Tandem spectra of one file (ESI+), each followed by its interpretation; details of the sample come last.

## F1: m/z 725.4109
[58.0662=9 [C3H8N+] 71.0866=14 [C5H11+] 89.0606=29 133.0862=14 134.0970=50 [C9H12N+] 168.1021=57 [C9H14NO2+] 186.1128=42 [C9H16NO3+] 209.1303=12 [C11H17N2O2+] 234.1490=19 [C14H20NO2+] 244.1333=100 [C15H18NO2+] 245.1365=16 262.1440=59 [C15H20NO3+] 362.1965=12 [C20H28NO5+] 447.2490=10]
Identity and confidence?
Ion formula probably C39H57N4O9+. (p = 0.56). Elutes at 14.8 min.

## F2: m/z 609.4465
[60.0568=18 89.0606=18 105.0705=15 [C8H9+] 319.2427=19 [C24H31+] 337.2527=54 338.2553=16 355.2628=23 [C19H35N2O4+] 412.2846=30 [C23H40O6+•] 466.3318=83 [C27H46O6+•] 467.3351=31 484.3421=100 [C27H48O7+•] 485.3446=33 556.4008=35 [C34H54NO5+ (2 H2O + NH3 lost)] 574.4103=35 [C34H56NO6+ (H2O + NH3 lost)]]
Which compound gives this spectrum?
C34H61N2O7+; most likely C34H57NO7 as [M+NH4]+. No structure assigned. (p = 0.72). Elutes at 14.8 min.

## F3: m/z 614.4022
[59.0503=3 [C3H7O+] 60.0568=4 71.0866=3 [C5H11+] 87.0449=10 [C4H7O2+] 89.0606=9 100.1131=3 [C6H14N+] 105.0707=3 [C8H9+] 121.0653=15 [C8H9O+] 153.1140=3 167.0258=5 227.0837=4 227.2005=5 [C14H27O2+] 542.3453=9 [C30H49NNaO6+ (C4H8O lost)] 614.4030=100 [precursor]]
Which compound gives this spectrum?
Ion formula probably C34H57NNaO7+. Another ion of the same compound would help confirm this. (p = 0.71). Elutes at 14.8 min.

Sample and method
Species: Fusarium fujikuroi
Acquired on: Q Exactive
Study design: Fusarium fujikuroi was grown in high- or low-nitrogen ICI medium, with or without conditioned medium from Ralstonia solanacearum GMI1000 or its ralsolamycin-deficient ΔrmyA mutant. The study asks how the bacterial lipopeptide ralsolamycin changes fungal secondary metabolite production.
Medium: high-nitrogen ICI medium (60 mM NH4NO3)
Material: culture extract
Treatment: conditioned medium of R. solanacearum ΔrmyA mutant (no ralsolamycin)
Title: Fusarium
Accession: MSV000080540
